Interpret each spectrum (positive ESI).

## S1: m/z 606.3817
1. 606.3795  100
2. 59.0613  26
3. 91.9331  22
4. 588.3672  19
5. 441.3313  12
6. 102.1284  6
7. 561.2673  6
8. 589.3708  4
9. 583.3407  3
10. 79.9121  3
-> Low-mass fragments fit 102.1284 C6H16N+, 59.0613 C2H7N2+. No confident formula. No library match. RT 8.6 min.

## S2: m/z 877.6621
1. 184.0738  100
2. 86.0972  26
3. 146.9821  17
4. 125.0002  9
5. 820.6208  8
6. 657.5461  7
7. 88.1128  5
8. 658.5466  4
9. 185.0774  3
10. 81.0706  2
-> Low-mass fragments fit 88.1128 C5H14N+, 86.0972 C5H12N+. No confident formula. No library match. RT 12.8 min.

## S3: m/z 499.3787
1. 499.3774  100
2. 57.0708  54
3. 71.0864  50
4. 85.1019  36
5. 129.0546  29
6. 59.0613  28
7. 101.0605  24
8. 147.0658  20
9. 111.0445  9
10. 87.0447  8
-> Low-mass fragments fit 87.0447 C4H7O2+, 85.1019 C6H13+, 71.0864 C5H11+, 59.0613 C2H7N2+, 57.0708 C4H9+. No confident formula. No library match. RT 9.0 min.

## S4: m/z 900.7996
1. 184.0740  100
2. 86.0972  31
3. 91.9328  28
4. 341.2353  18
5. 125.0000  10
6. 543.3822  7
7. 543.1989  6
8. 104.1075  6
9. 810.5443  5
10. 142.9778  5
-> Low-mass fragments fit 104.1075 C5H14NO+, 86.0972 C5H12N+. No confident formula. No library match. RT 6.8 min.

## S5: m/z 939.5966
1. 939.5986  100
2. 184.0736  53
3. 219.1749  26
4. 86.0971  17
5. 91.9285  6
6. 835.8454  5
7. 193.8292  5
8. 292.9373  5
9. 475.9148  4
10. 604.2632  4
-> Low-mass fragments fit 86.0971 C5H12N+. No confident formula. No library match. RT 11.2 min.

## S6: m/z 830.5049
1. 184.0738  100
2. 86.0972  18 [C5H12N+]
3. 125.0001  11
4. 185.0774  7
5. 830.5022  5
6. 60.0817  4
-> Best ion formula, uncertain: C45H78KNO8P+. RT 11.9 min.

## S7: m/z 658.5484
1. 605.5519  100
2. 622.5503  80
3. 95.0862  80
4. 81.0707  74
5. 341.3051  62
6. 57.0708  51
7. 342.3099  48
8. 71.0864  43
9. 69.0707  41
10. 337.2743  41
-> Low-mass fragments fit 95.0862 C7H11+, 81.0707 C6H9+, 71.0864 C5H11+, 69.0707 C5H9+, 57.0708 C4H9+. No confident formula. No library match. RT 13.1 min.

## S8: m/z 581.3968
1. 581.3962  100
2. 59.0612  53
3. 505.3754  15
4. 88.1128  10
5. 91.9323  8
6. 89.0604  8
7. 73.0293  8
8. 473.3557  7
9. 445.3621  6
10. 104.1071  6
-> Low-mass fragments fit 104.1071 C5H14NO+, 89.0604 C4H9O2+, 88.1128 C5H14N+, 73.0293 C3H5O2+, 59.0612 C2H7N2+. Commonly read as 89.0604 (polyethylene glycol unit), though other structures fit. No confident formula. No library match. RT 5.9 min.

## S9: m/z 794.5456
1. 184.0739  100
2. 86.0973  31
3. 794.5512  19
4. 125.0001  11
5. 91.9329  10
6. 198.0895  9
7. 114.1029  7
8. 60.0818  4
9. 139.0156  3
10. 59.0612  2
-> Best ion formula, uncertain: C45H79NO8P+. RT 11.4 min.

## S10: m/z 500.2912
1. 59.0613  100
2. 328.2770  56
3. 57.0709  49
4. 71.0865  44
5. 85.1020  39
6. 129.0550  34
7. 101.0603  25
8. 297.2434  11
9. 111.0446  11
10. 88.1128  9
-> Low-mass fragments fit 88.1128 C5H14N+, 85.1020 C6H13+, 71.0865 C5H11+, 59.0613 C2H7N2+, 57.0709 C4H9+. Formula candidates: C31H38N3O3+ (91% of fragment height). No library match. RT 5.5 min.

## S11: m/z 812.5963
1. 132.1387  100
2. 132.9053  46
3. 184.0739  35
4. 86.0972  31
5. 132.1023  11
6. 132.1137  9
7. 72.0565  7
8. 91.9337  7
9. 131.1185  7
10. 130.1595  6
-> A weak lead: PC 38:4, C46H84NO8P, [M+H]+. What was isolated is the M+2 isotope of that ion. (p = 0.57). RT 11.3 min.

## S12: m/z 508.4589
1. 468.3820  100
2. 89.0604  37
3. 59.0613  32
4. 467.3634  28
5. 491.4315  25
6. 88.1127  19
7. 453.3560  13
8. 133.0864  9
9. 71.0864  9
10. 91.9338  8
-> C28H62NO6+; most likely C28H58O6 as [M+NH4]+. No structure assigned. Much of the strong signal is not assigned to this ion. RT 8.3 min.

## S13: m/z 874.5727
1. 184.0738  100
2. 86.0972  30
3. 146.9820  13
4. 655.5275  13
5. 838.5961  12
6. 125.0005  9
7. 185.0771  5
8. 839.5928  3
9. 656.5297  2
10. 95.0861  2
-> Neutral losses: HCl to 838.5961. Low-mass fragments fit 86.0972 C5H12N+. No confident formula. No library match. RT 12.1 min.

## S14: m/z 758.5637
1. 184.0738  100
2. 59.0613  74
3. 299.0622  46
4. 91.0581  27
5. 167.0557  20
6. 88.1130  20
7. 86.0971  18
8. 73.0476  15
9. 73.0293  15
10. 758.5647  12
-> C42H81NO8P+; most likely C42H80NO8P as [M+H]+. No structure assigned. RT 5.1 min.

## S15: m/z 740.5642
1. 88.1128  100 [C5H14N+]
2. 184.0738  17
3. 59.0613  12 [C2H7N2+]
4. 116.1440  4
5. 91.9307  3
6. 342.3897  2
-> Best ion formula, uncertain: C39H80N3NaO6P+. This ion alone may not settle the call. (p = 0.77). RT 10.8 min.

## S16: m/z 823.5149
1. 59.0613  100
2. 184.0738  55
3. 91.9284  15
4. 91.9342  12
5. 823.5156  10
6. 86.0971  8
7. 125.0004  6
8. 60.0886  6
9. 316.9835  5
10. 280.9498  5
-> Low-mass fragments fit 86.0971 C5H12N+, 59.0613 C2H7N2+. No confident formula. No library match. RT 8.0 min.

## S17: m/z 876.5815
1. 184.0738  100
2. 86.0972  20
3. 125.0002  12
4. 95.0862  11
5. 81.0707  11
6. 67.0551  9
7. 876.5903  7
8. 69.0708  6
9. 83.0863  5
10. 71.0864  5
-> Low-mass fragments fit 95.0862 C7H11+, 86.0972 C5H12N+, 83.0863 C6H11+, 81.0707 C6H9+, 69.0708 C5H9+, 67.0551 C5H7+. No confident formula. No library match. RT 12.3 min.

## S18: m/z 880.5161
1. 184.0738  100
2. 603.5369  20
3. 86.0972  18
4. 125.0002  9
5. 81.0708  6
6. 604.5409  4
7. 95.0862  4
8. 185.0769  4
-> Low-mass fragments fit 86.0972 C5H12N+, 81.0708 C6H9+. No confident formula. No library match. RT 12.2 min.

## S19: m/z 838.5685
1. 184.0739  100
2. 86.0972  20 [C5H12N+]
3. 91.9326  12
4. 125.0002  10 [C2H6O4P+]
5. 838.5796  6
6. 185.0777  4
-> Best ion formula, uncertain: C46H81NO10P+. A better scan would help confirm this. (p = 0.64). RT 10.5 min.

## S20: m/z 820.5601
1. 184.0737  100
2. 86.0972  33 [C5H12N+]
3. 125.0004  10 [C2H6O4P+]
4. 761.4445  9
5. 784.5881  5
6. 162.9561  4
7. 91.9321  3
8. 785.5858  3
9. 60.0815  3
10. 84.9132  2
-> Best ion formula, uncertain: C43H83NO11P+. Class: Glycerophospholipids. (p = 0.63). RT 11.6 min.

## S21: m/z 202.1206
1. 202.1230  100 [precursor]
2. 174.0916  42 [C11H12NO+]
3. 175.0953  3
4. 173.0836  1
5. 145.0886  1
6. 98.9847  1
-> Tentatively 6-ethoxy-2,4-dimethylquinoline, CCOc1ccc2nc(C)cc(C)c2c1 (C13H15NO, [M+H]+). Class: Quinolines and derivatives. (p = 0.67). RT 12.5 min.
Chance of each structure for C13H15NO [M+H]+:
- 6-ethoxy-2,4-dimethylquinoline, CCOc1ccc2nc(C)cc(C)c2c1 67%
- other 33%

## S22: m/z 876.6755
1. 184.0737  100
2. 86.0972  18 [C5H12N+]
3. 125.0002  10 [C2H6O4P+]
4. 185.0775  5
5. 759.5757  4
6. 758.5736  4
7. 577.5203  3
8. 104.1076  3
-> Probably PC 40:1;O2, C48H94NO10P, as [M+H]+. (p = 0.73). RT 12.5 min.

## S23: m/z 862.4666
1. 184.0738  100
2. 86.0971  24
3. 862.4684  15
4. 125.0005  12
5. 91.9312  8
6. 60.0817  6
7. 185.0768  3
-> Low-mass fragments fit 86.0971 C5H12N+, 60.0817 C3H10N+. No confident formula. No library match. RT 10.7 min.

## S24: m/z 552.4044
1. 184.0739  100
2. 59.0614  29
3. 86.0972  20 [C5H12N+]
4. 91.9336  8
5. 125.0000  5 [C2H6O4P+]
6. 91.9276  5
7. 88.1128  5 [C5H14N+]
8. 552.4008  4 [precursor]
9. 60.0816  3
10. 89.0602  3
-> Probably PC O-20:0, C28H58NO7P, as [M+H]+. A better scan would help confirm this. (p = 0.74). RT 6.0 min.

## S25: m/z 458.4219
1. 458.4211  100 [precursor]
2. 325.3105  51 [C21H41O2+]
3. 174.1493  42 [C9H20NO2+]
4. 98.0971  18
5. 156.1387  17 [C9H18NO+]
6. 71.0863  17 [C5H11+]
7. 57.0708  15 [C4H9+]
8. 85.1019  13 [C6H13+]
9. 95.0861  10 [C7H11+]
10. 81.0707  8 [C6H9+]
-> Best ion formula, uncertain: C27H56NO4+. A better scan would help confirm this. (p = 0.75). RT 7.4 min.

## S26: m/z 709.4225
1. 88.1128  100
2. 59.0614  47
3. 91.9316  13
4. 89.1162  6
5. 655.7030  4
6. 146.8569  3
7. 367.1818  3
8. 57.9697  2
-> Low-mass fragments fit 88.1128 C5H14N+, 59.0614 C2H7N2+. No confident formula. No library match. RT 7.2 min.

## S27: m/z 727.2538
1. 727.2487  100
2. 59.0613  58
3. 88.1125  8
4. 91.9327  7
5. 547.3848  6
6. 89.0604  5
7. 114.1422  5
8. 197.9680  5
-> Low-mass fragments fit 89.0604 C4H9O2+, 88.1125 C5H14N+, 59.0613 C2H7N2+. No confident formula. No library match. RT 5.5 min.

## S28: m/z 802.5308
1. 184.0739  100
2. 86.0973  38 [C5H12N+]
3. 146.9820  26 [C2H5NaO4P+]
4. 91.9310  24
5. 802.5272  16
6. 73.0293  15 [C3H5O2+]
7. 185.0783  6
8. 59.0614  6
9. 125.0006  5
10. 480.5381  5
-> Best ion formula, uncertain: C44H78NNaO8P+. Class: Glycerophospholipids. (p = 0.87). RT 11.3 min.

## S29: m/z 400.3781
1. 101.0602  100 [C5H9O2+]
2. 400.3807  67 [precursor]
3. 91.9291  30
4. 59.0500  24 [C3H7O+]
5. 59.0613  23
6. 91.9349  11
7. 73.0294  11 [C3H5O2+]
8. 144.1016  7 [C7H14NO2+]
9. 385.4140  7
10. 87.8627  5
-> Best ion formula, uncertain: C24H50NO3+. (p = 0.50). RT 5.5 min.

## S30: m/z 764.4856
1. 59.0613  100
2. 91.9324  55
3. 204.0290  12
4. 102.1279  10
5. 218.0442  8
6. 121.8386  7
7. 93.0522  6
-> Low-mass fragments fit 102.1279 C6H16N+, 59.0613 C2H7N2+. No confident formula. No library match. RT 10.4 min.

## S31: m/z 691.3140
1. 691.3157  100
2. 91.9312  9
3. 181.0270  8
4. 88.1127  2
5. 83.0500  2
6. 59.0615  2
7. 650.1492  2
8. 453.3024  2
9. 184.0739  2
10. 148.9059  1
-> Best ion formula, uncertain: C34H54NaO9P2+. This ion alone may not settle the call. RT 5.3 min.

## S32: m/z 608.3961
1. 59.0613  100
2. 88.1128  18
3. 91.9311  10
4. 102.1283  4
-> Low-mass fragments fit 88.1128 C5H14N+, 59.0613 C2H7N2+. No confident formula. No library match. RT 6.0 min.

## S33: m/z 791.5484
1. 341.2368  100
2. 359.2473  31
3. 323.2256  29 [C19H31O4+]
4. 415.2740  12
5. 342.2404  12
6. 755.5720  9
7. 397.2628  9
8. 184.0738  8
9. 433.2393  8
10. 681.5345  7
-> Best ion formula, uncertain: C44H81NaO8P+. This ion alone may not settle the call. (p = 0.79). RT 6.7 min.

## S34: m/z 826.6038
1. 184.0738  100
2. 86.0973  21 [C5H12N+]
3. 125.0004  10 [C2H6O4P+]
4. 59.0611  3
5. 91.9307  2
6. 73.0292  2
7. 60.0817  2
-> C46H85NO9P+; most likely C46H84NO9P as [M+H]+. No structure assigned. Class: Glycerophospholipids. (p = 0.86). RT 11.6 min.

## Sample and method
Source: Homo sapiens
Acquired on: Q-Exactive
Preparation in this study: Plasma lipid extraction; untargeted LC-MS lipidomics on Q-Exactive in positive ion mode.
Method: positive mode LC-MS, Q-Exactive
Clinical group: normal control
Material: plasma
Title: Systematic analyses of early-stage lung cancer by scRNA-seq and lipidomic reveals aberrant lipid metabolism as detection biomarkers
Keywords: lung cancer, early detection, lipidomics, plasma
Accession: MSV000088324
